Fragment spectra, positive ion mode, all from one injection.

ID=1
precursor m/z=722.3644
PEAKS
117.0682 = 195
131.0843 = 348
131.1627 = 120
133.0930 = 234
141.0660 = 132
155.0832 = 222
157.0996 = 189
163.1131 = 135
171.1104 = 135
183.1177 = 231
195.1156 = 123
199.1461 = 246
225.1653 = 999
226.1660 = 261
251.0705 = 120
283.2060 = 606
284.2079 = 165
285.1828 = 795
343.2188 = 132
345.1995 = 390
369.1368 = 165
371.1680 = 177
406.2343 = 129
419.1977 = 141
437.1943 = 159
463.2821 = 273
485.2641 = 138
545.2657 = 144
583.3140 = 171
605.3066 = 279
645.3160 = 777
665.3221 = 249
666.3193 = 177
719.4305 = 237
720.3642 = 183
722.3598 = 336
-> Tentative composition C33H56NO16+. This scan alone may not settle the call. RT = 5.4 min

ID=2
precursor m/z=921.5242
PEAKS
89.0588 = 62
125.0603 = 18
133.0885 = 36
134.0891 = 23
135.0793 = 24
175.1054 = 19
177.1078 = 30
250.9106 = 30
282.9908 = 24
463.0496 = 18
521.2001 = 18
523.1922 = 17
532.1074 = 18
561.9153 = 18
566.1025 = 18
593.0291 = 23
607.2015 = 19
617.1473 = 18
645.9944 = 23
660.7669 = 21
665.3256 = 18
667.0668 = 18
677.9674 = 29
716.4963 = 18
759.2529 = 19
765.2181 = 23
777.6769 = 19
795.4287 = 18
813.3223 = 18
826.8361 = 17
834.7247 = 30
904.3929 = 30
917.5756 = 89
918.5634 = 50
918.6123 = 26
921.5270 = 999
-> Tentative composition C40H82NaO21+. RT = 3.4 min

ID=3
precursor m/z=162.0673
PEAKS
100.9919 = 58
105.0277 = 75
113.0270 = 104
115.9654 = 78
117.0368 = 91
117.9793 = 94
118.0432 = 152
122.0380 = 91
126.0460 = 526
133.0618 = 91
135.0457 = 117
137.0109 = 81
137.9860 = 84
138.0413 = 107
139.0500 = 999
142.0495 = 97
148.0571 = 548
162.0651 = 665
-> Losses from the precursor: 2 H2O to 126.0460. No formula scored well. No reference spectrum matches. RT = 2.1 min

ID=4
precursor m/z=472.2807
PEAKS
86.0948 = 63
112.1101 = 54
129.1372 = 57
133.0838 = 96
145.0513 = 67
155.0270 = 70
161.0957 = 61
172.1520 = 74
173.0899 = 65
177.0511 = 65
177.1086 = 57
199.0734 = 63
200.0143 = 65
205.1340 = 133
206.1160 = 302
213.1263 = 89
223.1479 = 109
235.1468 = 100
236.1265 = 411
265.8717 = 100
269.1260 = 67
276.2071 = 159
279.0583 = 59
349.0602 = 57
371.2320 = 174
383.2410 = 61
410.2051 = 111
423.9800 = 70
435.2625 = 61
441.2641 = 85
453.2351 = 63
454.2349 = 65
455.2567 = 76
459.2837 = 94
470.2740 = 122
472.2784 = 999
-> Ranked ion formulas (unconfirmed): C26H38N3O5+ 0.45. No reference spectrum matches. RT = 2.9 min

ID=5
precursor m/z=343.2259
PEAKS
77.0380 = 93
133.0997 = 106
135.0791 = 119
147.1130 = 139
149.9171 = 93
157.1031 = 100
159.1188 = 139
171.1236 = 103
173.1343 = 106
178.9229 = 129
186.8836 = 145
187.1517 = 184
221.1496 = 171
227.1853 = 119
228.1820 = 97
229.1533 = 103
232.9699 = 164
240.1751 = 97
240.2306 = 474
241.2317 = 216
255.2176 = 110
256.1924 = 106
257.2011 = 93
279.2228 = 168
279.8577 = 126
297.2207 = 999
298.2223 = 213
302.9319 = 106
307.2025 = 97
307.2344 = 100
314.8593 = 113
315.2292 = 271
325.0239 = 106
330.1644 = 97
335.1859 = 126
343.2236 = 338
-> The ion is C22H31O3+. Much of the strong signal is not assigned to this ion. RT = 4.7 min

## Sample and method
Sample origin: Homo sapiens
MS platform: maXis
Preparation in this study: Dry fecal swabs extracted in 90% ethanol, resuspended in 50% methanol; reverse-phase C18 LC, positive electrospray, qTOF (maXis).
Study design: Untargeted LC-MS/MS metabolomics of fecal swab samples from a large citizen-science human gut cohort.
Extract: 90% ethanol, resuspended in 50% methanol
Material: feces
Data set: AmericanGut3K dataset
Repository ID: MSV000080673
